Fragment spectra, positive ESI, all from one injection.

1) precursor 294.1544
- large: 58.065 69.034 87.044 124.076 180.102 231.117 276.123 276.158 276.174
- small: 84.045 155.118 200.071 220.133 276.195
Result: Ion formula probably C12H24NO7+. Another ion of the same compound would help confirm this. tR 13.7 min.

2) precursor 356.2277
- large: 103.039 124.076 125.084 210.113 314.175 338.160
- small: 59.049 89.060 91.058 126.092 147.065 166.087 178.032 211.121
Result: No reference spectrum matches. Candidate ion formulas, none certain: C15H34NO8+ (56% of fragment height). Low-mass fragments fit 126.092 C7H12NO+, 124.076 C7H10NO+, 103.039 C4H7O3+, 89.060 C4H9O2+, 59.049 C3H7O+. tR 13.7 min.

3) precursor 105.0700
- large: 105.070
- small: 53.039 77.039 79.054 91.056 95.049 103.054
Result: The ion is C8H9+. tR 13.7 min.

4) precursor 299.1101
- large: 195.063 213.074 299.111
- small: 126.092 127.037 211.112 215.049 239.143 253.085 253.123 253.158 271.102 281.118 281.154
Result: Ion formula probably C12H20NaO7+. Estimated probability 0.79. tR 13.7 min.
Peak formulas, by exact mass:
127.037 = C4H8NaO3+
195.063 = C8H12NaO4+
213.074 = C8H14NaO5+ (C4H6O2 lost)
299.111 = C12H20NaO7+ precursor

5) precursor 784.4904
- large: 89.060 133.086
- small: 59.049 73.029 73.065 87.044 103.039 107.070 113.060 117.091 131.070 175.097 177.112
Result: Likely HO-PEG17-OH, OCCOCCOCCOCCOCCOCCOCCOCCOCCOCCOCCOCCOCCOCCOCCOCCOCCO (C34H70O18, [M+NH4]+). Class: Organooxygen compounds. Estimated probability 0.87. tR 13.7 min.
Peak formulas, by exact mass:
87.044 = C4H7O2+
89.060 = C4H9O2+
131.070 = C6H11O3+
133.086 = C6H13O3+
177.112 = C8H17O4+
Ranked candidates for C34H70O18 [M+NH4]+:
HO-PEG17-OH, OCCOCCOCCOCCOCCOCCOCCOCCOCCOCCOCCOCCOCCOCCOCCOCCOCCO, p=87%
something else, p=13%

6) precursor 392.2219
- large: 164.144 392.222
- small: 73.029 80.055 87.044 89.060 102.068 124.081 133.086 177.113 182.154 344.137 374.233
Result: Likely Trospium, O=C(OC1CC2CCC(C1)[N+]21CCCC1)C(O)(c1ccccc1)c1ccccc1 (C25H30NO3, [M]+). Class: Benzene and substituted derivatives. Estimated probability 0.87. tR 13.7 min.
Peak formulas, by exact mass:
73.029 = C3H5O2+
87.044 = C4H7O2+
164.144 = C11H18N+
182.154 = C11H20NO+
392.222 = C25H30NO3+ precursor
Ranked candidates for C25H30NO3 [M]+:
Trospium, O=C(OC1CC2CCC(C1)[N+]21CCCC1)C(O)(c1ccccc1)c1ccccc1, p=87%
something else, p=13%

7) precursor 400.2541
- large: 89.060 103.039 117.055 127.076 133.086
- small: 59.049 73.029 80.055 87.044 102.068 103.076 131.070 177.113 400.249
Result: Ion C17H38NO9+, likely [M+NH4]+ of C17H34O9; structure open. Class: Carboxylic acids and derivatives. Estimated probability 0.79. tR 13.7 min.
Peak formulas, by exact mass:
59.049 = C3H7O+
73.029 = C3H5O2+
87.044 = C4H7O2+
89.060 = C4H9O2+
103.039 = C4H7O3+
103.076 = C5H11O2+
117.055 = C5H9O3+
127.076 = C7H11O2+
131.070 = C6H11O3+
133.086 = C6H13O3+
177.113 = C8H17O4+
Ranked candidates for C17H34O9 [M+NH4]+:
CCOCCOCCOCCOCCOCCOCCOCC(=O)OC, p=50%
CCOC(=O)CCOCCOCCOCCOCCOCCOCCO, p=14%
something else, p=36%

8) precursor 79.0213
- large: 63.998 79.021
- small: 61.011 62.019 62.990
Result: Dimethyl sulfoxide, C[S+](C)[O-]; C2H6OS, [M+H]+. No standard was run. Estimated probability 0.90. tR 13.8 min.
Peak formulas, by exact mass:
61.011 = C2H5S+ (H2O lost)
79.021 = C2H7OS+ precursor
Ranked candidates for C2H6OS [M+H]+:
Dimethyl sulfoxide, C[S+](C)[O-], p=90%
something else, p=10%

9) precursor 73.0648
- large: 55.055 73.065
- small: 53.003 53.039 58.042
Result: Ion C4H9O+, likely [M+H]+ of C4H8O; structure open. Class: Organooxygen compounds. Estimated probability 0.95. tR 13.8 min.
Peak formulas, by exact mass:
55.055 = C4H7+ (H2O lost)
73.065 = C4H9O+ precursor
Ranked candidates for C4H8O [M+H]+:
Butanone, CCC(C)=O, p=47%
2-methylpropanal, CC(C)C=O, p=11%
something else, p=42%

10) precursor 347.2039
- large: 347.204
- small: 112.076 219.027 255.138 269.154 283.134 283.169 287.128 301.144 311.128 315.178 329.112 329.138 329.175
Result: The ion is C15H32NaO7+. Another ion of the same compound would help confirm this. tR 13.8 min.

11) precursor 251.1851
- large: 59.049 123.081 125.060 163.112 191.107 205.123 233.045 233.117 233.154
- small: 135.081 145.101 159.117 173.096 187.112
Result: Ion formula probably C12H27O5+. tR 13.8 min.

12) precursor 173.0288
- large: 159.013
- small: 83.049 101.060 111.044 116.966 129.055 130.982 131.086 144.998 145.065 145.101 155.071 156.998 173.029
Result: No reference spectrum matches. No formula scored well. Losses from the precursor: C2H4 to 144.998. Low-mass fragments fit 111.044 C6H7O2+. tR 13.8 min.

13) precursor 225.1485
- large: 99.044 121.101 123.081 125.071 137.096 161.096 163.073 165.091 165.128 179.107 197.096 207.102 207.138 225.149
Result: Ion C13H21O3+, likely [M+H]+ of C13H20O3; structure open. Estimated probability 0.82. tR 13.8 min.
Peak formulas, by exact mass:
99.044 = C5H7O2+
121.101 = C9H13+
123.081 = C8H11O+
137.096 = C9H13O+ (C4H8O2 lost)
161.096 = C11H13O+ (C2H8O2 lost)
165.091 = C10H13O2+ (C3H8O lost)
165.128 = C11H17O+ (C2H4O2 lost)
179.107 = C11H15O2+ (C2H6O lost)
207.138 = C13H19O2+ (H2O lost)
225.149 = C13H21O3+ precursor

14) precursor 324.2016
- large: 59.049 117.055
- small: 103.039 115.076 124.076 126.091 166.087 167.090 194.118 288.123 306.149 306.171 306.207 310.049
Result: Ion C14H30NO7+, likely [M+NH4]+ of C14H26O7; structure open. Estimated probability 0.79. tR 13.8 min.
Peak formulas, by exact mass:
59.049 = C3H7O+
115.076 = C6H11O2+
117.055 = C5H9O3+

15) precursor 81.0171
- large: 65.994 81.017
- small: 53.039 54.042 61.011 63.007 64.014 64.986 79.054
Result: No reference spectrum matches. No formula scored well. Losses from the precursor: H2O to 63.007. tR 13.8 min.

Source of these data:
Instrument: Q Exactive HF
Preparation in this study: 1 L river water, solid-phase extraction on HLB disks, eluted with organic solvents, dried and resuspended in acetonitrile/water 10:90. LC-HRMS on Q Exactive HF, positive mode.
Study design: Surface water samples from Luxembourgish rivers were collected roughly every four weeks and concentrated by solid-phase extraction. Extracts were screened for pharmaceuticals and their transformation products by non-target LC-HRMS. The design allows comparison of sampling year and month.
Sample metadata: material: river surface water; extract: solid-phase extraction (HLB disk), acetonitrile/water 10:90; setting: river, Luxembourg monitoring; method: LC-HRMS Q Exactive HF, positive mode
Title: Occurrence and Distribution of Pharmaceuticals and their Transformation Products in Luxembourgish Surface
